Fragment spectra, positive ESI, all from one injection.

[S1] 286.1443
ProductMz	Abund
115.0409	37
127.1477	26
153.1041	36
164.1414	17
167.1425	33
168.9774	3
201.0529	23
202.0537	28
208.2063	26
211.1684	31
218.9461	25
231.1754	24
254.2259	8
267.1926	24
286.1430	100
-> Tentative composition C17H20NO3+. Elutes at 5.2 min.

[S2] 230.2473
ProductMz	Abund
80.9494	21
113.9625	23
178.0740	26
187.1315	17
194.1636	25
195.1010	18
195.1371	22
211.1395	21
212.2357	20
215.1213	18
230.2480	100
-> Tentative composition C14H32NO+. A better scan would help confirm this. Some main peaks are unassigned, so the spectrum may be mixed. Elutes at 5.2 min.

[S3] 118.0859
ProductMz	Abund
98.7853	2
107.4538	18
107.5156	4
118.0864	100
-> The ion is C5H12NO2+. A better scan would help confirm this. Elutes at 5.2 min.

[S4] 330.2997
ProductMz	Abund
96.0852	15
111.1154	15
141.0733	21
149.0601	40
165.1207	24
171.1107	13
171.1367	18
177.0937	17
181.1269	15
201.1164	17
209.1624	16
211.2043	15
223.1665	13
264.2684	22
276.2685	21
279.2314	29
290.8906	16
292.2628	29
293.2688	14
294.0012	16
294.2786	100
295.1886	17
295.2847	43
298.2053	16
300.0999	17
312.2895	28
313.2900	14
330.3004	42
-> Tentative composition C19H40NO3+. Elutes at 5.2 min.

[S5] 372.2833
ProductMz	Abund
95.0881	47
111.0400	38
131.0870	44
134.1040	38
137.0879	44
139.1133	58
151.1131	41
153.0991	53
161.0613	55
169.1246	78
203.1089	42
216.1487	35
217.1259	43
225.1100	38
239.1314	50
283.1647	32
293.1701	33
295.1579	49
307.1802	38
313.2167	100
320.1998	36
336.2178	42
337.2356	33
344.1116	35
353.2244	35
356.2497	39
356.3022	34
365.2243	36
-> Tentative composition C19H38N3O4+. A better scan would help confirm this. Some main peaks are unassigned, so the spectrum may be mixed. Elutes at 5.3 min.

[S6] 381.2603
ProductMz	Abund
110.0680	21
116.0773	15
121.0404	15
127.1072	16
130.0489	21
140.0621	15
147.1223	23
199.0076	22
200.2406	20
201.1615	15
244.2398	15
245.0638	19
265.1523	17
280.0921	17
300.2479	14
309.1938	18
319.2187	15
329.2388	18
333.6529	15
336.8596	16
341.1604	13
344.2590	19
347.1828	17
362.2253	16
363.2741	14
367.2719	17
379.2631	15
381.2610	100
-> Tentative composition C20H38NaO5+. Another ion of the same compound would help confirm this. Some main peaks are unassigned, so the spectrum may be mixed. Elutes at 5.3 min.

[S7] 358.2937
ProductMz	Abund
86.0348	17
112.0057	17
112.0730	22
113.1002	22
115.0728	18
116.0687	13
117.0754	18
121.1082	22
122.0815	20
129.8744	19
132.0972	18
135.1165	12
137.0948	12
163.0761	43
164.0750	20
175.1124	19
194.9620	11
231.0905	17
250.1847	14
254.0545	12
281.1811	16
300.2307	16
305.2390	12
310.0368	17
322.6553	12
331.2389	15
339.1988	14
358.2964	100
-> Tentative composition C20H40NO4+. A better scan would help confirm this. Some main peaks are unassigned, so the spectrum may be mixed. Elutes at 5.3 min.

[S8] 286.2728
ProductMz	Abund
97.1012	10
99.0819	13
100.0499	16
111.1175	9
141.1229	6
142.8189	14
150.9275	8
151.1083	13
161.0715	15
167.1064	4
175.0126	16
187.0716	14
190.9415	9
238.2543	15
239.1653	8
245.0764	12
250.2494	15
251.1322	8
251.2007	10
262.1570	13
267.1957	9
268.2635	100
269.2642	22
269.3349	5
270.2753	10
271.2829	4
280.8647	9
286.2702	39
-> C17H36NO2+; most likely C17H35NO2 as [M+H]+. No structure assigned. Elutes at 5.3 min.

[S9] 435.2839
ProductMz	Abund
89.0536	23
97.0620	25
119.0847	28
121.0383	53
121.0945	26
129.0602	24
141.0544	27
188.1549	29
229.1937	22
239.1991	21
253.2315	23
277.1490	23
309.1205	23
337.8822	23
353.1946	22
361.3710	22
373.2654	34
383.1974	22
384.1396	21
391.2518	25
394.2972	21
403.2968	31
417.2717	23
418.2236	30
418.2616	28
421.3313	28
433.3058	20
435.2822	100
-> Tentative composition C24H39N2O5+. A better scan would help confirm this. Some main peaks are unassigned, so the spectrum may be mixed. Elutes at 5.3 min.

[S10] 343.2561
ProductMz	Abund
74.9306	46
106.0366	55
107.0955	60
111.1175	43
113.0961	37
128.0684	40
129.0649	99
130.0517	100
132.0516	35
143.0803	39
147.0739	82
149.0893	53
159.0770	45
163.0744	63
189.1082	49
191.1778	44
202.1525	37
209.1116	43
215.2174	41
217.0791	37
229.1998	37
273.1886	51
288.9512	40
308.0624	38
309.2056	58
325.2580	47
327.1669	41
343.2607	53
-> Tentative composition C18H35N2O4+. A better scan would help confirm this. Some main peaks are unassigned, so the spectrum may be mixed. Elutes at 5.3 min.

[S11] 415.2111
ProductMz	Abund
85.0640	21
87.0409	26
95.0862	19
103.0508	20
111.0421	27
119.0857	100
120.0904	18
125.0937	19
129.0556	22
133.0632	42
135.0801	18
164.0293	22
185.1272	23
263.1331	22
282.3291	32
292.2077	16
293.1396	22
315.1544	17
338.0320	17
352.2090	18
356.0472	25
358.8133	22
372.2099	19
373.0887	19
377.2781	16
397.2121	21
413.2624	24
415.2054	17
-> Tentative composition C24H31O6+. Some main peaks are unassigned, so the spectrum may be mixed. Elutes at 5.4 min.

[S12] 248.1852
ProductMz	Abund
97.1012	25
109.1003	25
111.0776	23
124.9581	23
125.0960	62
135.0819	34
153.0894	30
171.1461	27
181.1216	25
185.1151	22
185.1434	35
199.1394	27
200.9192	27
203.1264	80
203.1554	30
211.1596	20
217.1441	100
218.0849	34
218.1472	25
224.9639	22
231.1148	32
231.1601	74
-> Tentative composition C12H26NO4+. Elutes at 5.4 min.
Chance of each structure for C12H22O4 [M+NH4]+: 9-O-ethyl 1-O-methyl nonanedioate, CCOC(=O)CCCCCCCC(=O)OC 14% | ethyl 2-(2-methoxyacetyl)-5-methylhexanoate, CCOC(=O)C(CCC(C)C)C(=O)COC 5% | diethyl 2-(3-methylbutyl)propanedioate, CCOC(=O)C(CCC(C)C)C(=O)OCC 4% | other 77%
Peak formulas, by exact mass: 231.1601: C12H23O4+ (NH3 lost) | 217.1441: C11H21O4+ (CH5N lost) | 203.1264: C10H19O4+ (C2H7N lost) | 181.1216: C11H17O2+ (CH9NO2 lost) | 153.0894: C9H13O2+ (C3H13NO2 lost) | 125.0960: C8H13O+ | 109.1003: C8H13+ | 97.1012: C7H13+

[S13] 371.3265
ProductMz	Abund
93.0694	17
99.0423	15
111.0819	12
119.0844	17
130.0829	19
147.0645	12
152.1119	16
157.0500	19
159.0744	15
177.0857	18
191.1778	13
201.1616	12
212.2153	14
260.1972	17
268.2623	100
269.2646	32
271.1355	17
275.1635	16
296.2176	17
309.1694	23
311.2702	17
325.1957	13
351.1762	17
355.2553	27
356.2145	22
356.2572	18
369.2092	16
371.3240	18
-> Tentative composition C21H43N2O3+. A better scan would help confirm this. Some main peaks are unassigned, so the spectrum may be mixed. Elutes at 5.4 min.

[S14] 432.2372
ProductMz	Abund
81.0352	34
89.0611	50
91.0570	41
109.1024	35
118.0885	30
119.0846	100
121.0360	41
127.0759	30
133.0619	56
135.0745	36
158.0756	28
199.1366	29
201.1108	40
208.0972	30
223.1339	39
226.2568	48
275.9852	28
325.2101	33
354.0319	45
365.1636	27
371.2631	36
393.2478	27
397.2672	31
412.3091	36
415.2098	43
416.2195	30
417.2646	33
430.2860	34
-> The ion is C24H34NO6+. A better scan would help confirm this. Some main peaks are unassigned, so the spectrum may be mixed. Elutes at 5.4 min.

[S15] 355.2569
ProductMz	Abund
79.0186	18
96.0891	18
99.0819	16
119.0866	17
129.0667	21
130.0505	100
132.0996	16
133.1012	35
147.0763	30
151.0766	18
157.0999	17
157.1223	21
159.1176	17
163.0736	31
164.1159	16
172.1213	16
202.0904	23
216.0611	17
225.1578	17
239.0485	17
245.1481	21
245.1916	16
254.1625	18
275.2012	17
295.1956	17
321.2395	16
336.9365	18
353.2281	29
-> A weak lead: FA 14:1 amide of glutamine, C19H34N2O4, [M+H]+. A better scan would help confirm this. Elutes at 5.5 min.
Peak formulas, by exact mass: 275.2012: C18H27O2+ (CH8N2O2 lost) | 245.1916: C17H25O+ | 245.1481: C11H21N2O4+ | 225.1578: C12H21N2O2+ | 159.1176: C12H15+ | 157.1223: C9H17O2+ | 157.0999: C12H13+ | 151.0766: C9H11O2+ | 147.0763: C5H11N2O3+ | 133.1012: C10H13+ | 130.0505: C5H8NO3+ | 129.0667: C5H9N2O2+ | 119.0866: C9H11+ | 79.0186: C5H3O+

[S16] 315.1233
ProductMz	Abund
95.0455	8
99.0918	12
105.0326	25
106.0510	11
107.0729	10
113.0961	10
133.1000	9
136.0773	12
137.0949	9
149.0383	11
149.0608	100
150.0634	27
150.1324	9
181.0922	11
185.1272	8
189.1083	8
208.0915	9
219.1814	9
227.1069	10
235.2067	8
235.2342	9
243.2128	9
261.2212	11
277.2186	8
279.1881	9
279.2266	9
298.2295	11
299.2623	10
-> C18H19O5+; most likely C18H18O5 as [M+H]+. No structure assigned. Elutes at 5.7 min.
Chance of each structure for C18H18O5 [M+H]+: Diethylene glycol dibenzoate, O=C(OCCOCCOC(=O)c1ccccc1)c1ccccc1 31% | other 69%
Peak formulas, by exact mass: 227.1069: C15H15O2+ (C3H4O3 lost) | 149.0608: C9H9O2+ | 137.0949: C9H13O+ | 133.1000: C10H13+ | 113.0961: C7H13O+ | 105.0326: C7H5O+

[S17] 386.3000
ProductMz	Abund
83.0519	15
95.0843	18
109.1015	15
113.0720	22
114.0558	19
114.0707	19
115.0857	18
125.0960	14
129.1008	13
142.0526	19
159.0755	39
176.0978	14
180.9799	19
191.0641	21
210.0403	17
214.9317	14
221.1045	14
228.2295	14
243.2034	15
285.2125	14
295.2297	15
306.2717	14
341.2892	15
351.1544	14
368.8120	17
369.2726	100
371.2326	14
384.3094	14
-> C20H40N3O4+; most likely C20H39N3O4 as [M+H]+. No structure assigned. Elutes at 5.7 min.

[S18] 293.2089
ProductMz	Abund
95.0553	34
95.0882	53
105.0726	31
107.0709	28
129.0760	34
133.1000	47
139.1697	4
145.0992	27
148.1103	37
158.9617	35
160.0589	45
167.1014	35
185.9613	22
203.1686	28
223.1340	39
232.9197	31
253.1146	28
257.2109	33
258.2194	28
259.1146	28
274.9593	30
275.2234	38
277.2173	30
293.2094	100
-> Tentative composition C16H30NaO3+. Another ion of the same compound would help confirm this. Some main peaks are unassigned, so the spectrum may be mixed. Elutes at 5.8 min.

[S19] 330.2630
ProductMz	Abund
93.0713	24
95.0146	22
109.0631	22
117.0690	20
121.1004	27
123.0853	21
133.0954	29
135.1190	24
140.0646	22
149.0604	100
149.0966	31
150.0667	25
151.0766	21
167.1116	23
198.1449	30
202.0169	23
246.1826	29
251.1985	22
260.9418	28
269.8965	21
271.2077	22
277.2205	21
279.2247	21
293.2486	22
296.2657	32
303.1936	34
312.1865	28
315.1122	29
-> Tentative composition C18H36NO4+. A better scan would help confirm this. Some main peaks are unassigned, so the spectrum may be mixed. Elutes at 5.8 min.

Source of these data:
Organism: Homo sapiens
Mass spectrometer: maXis
Run details: time: week 9; clinical group: healthy; material: skin swab, Face; treatment: personal products resumed; method: C18 positive ESI, maXis Q-TOF
Title: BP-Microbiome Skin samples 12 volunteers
